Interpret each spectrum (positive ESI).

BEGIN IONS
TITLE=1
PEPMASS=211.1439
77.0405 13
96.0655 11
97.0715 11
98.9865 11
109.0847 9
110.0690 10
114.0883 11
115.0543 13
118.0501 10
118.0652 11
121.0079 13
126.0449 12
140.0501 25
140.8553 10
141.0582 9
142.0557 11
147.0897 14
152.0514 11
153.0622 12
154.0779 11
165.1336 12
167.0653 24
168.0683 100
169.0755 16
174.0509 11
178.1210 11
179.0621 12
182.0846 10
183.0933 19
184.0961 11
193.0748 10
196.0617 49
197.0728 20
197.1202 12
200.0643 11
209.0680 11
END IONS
Ion formula probably C11H19N2O2+. Much of the strong signal is not assigned to this ion. Eluted at 195 s.

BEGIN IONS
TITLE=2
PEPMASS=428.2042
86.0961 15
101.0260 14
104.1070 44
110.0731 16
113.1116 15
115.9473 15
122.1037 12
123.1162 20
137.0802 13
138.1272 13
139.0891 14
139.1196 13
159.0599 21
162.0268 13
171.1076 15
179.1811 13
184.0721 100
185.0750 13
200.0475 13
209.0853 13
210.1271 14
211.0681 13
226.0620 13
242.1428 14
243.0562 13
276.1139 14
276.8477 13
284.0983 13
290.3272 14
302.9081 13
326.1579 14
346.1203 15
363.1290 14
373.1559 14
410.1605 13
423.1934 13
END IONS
Fragments with one fitting formula: 104.1070 C5H14NO+, 86.0961 C5H12N+. Possible markers: 104.1070 (choline). No confident formula. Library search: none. Eluted at 202 s.

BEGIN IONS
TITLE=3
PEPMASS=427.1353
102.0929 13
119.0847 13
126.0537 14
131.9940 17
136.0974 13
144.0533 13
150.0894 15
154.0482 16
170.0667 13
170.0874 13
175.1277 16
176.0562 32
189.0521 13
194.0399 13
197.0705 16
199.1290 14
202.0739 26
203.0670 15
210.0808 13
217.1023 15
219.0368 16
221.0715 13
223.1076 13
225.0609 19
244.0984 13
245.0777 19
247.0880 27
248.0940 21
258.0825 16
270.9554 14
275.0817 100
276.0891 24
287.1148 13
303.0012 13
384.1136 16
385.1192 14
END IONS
Fragments with one fitting formula: 136.0974 C5H14NO3+. Formula candidates: C18H23N2O10+, score 0.28. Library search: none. Eluted at 236 s.

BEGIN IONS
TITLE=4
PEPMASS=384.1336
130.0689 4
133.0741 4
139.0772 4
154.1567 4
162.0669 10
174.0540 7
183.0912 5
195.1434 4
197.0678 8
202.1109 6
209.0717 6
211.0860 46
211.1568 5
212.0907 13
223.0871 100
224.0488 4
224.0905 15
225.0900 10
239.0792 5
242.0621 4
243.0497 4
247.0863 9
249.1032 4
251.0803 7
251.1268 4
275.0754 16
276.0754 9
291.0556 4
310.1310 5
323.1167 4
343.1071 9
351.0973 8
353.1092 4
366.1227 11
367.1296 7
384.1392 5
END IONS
Mass differences fit H2O to 366.1227. No confident formula. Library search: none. Eluted at 239 s.

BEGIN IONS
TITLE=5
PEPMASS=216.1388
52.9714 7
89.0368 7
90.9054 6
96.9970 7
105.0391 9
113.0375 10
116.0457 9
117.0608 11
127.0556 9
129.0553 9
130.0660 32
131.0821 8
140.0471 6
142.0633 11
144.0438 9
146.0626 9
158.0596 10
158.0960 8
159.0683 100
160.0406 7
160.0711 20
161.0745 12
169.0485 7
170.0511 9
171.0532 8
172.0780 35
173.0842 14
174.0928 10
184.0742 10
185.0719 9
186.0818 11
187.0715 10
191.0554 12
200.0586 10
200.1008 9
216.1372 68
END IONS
Ion C14H18NO+, likely [M+H]+ of C14H17NO; structure open. (p = 0.82). Eluted at 274 s.
Peaks:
  113.0375 C9H5+
  127.0556 C10H7+
  130.0660 C9H8N+
  144.0438 C9H6NO+
  158.0596 C10H8NO+
  158.0960 C11H12N+
  174.0928 C11H12NO+
  216.1372 C14H18NO+ precursor
Structure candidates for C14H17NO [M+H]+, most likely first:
  11% Pseudane V, CCCCCc1cc(=O)c2ccccc2[nH]1
  4% 2-isopentylquinoline-4-one, CC(C)CCc1cc(=O)c2ccccc2[nH]1
  85% none of these

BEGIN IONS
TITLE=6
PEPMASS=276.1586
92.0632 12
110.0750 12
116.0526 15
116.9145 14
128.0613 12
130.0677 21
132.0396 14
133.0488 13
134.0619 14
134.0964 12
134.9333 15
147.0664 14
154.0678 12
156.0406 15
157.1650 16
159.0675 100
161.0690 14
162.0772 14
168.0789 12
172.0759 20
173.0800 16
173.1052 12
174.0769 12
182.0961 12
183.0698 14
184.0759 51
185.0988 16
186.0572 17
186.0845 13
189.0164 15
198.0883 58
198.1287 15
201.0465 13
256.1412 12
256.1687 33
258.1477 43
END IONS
Mass differences fit H2O to 258.1477. Fragments with one fitting formula: 134.0964 C9H12N+. No confident formula. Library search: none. Eluted at 283 s.

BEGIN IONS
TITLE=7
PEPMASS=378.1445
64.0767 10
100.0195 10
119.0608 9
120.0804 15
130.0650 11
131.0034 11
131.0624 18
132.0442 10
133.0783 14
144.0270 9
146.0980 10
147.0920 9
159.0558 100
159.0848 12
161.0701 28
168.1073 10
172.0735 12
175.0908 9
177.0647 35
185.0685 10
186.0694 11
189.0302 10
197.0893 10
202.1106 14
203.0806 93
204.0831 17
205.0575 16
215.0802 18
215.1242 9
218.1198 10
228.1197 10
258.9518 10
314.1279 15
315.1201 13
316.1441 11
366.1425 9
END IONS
Mass differences fit CH2O2 + H2O to 314.1279, C6H8O6 to 202.1106. Fragments with one fitting formula: 130.0650 C9H8N+. No confident formula. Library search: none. Eluted at 284 s.

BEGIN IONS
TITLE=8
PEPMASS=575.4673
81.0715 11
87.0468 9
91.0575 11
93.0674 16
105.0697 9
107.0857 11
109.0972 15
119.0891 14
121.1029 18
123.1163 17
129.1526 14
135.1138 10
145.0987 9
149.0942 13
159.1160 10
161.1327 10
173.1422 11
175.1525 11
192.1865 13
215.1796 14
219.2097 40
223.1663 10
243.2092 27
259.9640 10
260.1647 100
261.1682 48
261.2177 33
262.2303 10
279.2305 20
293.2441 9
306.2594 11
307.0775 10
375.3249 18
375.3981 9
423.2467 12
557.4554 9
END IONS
Ion formula probably C36H63O5+. Much of the strong signal is not assigned to this ion. Eluted at 357 s.

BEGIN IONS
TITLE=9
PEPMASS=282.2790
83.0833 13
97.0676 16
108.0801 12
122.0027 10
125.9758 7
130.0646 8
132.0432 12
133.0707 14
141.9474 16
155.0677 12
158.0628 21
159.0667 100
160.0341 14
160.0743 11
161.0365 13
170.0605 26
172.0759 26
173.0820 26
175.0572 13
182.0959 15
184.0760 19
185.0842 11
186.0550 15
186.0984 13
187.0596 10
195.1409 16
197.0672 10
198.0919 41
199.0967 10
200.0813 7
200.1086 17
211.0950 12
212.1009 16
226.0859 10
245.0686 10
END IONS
Ion formula probably C18H36NO+. Much of the strong signal is not assigned to this ion. Eluted at 388 s.

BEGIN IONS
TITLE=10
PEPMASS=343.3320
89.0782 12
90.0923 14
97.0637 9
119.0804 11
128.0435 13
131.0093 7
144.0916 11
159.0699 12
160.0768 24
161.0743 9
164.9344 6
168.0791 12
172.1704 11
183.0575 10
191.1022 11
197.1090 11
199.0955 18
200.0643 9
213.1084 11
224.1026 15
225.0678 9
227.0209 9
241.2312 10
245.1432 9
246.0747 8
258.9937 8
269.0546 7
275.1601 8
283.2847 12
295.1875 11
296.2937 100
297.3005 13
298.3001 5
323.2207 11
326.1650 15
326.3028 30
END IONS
Ion formula probably C20H43N2O2+. (p = 0.60). Eluted at 393 s.
Peaks:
  90.0923 C4H12NO+
  97.0637 C6H9O+
  119.0804 C4H11N2O2+
  172.1704 C10H22NO+
  296.2937 C19H38NO+
  326.3028 C20H40NO2+

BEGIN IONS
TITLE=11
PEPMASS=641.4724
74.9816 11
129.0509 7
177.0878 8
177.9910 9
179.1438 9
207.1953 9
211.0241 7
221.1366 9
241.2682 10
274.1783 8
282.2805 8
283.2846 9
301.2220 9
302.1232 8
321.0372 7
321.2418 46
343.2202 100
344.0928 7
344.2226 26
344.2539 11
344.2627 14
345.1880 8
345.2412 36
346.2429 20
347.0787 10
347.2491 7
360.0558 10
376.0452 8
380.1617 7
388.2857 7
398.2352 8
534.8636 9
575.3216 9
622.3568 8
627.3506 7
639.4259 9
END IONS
Ion formula probably C38H66NaO6+. A better scan would help confirm this. Much of the strong signal is not assigned to this ion. Eluted at 468 s.

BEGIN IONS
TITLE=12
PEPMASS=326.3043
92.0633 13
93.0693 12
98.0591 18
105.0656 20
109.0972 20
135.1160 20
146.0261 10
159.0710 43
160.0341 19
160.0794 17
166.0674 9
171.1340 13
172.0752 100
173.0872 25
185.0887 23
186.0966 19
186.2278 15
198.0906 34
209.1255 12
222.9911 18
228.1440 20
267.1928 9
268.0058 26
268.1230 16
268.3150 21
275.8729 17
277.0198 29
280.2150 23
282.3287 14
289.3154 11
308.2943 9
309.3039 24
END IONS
Ion formula probably C20H40NO2+. Much of the strong signal is not assigned to this ion. Eluted at 482 s.

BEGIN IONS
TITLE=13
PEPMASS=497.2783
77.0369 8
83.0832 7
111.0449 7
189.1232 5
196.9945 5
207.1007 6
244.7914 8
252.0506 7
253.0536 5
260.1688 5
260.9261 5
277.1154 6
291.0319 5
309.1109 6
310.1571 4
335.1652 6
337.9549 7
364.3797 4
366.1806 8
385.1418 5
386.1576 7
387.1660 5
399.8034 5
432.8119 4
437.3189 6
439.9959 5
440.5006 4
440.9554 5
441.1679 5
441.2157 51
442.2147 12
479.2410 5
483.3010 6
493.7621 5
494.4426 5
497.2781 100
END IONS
Ion formula probably C28H43NaO4P+. Another ion of the same compound would help confirm this. Eluted at 492 s.

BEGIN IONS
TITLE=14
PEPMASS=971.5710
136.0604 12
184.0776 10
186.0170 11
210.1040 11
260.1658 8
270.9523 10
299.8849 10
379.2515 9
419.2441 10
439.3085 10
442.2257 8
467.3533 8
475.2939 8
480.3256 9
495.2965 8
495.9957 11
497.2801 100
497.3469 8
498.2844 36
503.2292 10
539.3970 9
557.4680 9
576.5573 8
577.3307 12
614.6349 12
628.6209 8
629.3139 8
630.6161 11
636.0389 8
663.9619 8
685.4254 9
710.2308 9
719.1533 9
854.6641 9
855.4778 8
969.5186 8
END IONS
[2M+Na]+ of C28H43O4P; best candidate, uncertain: bis(2,4-ditert-butylphenyl) hydrogen phosphate, CC(C)(C)c1ccc(OP(=O)(O)Oc2ccc(C(C)(C)C)cc2C(C)(C)C)c(C(C)(C)C)c1. Another ion of the same compound would help confirm this. (p = 0.57). Eluted at 494 s.
Peaks:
  270.9523 C7H6NaO6P2+

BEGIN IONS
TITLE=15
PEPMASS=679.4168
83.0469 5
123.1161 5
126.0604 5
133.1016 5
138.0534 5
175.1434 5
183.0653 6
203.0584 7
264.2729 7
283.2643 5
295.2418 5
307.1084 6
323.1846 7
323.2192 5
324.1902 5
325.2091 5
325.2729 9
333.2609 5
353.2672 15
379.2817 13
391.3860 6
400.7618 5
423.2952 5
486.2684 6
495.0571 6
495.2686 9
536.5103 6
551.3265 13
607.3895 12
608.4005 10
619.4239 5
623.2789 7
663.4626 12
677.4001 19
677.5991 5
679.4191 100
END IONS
Ion formula probably C39H60NaO8+. Another ion of the same compound would help confirm this. (p = 0.71). Eluted at 511 s.
Peaks:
  83.0469 C3H8NaO+
  123.1161 C9H15+
  133.1016 C10H13+
  183.0653 C9H11O4+
  283.2643 C18H35O2+
  333.2609 C18H37O5+
  423.2952 C21H43O8+
  495.2686 C28H40NaO6+
  619.4239 C36H59O8+
  679.4191 C39H60NaO8+ precursor

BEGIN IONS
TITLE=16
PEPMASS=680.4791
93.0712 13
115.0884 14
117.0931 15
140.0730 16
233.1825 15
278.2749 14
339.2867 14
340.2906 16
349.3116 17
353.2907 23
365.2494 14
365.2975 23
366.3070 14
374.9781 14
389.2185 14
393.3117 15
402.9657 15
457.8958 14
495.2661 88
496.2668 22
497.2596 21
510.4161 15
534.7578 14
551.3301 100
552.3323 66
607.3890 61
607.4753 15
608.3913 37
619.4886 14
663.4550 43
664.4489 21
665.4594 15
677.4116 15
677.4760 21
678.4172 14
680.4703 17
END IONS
Ion formula probably C42H67NO4P+. (p = 0.57). Eluted at 540 s.
Peaks:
  93.0712 C7H9+
  393.3117 C21H46O4P+
  495.2661 C30H40O4P+
  551.3301 C34H48O4P+
  607.3890 C38H56O4P+
  608.3913 C37H55NO4P+
  663.4550 C42H64O4P+
  664.4489 C41H63NO4P+

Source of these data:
Study organism: Homo sapiens
Mass spectrometer: maXis
Study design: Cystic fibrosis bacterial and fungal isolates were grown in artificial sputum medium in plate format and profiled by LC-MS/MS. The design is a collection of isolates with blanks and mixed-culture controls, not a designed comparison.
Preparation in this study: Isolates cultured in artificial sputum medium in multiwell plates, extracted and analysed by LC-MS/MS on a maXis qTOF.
Medium: artificial sputum medium
Material: culture
Data set: CF Strains ASM Media
Repository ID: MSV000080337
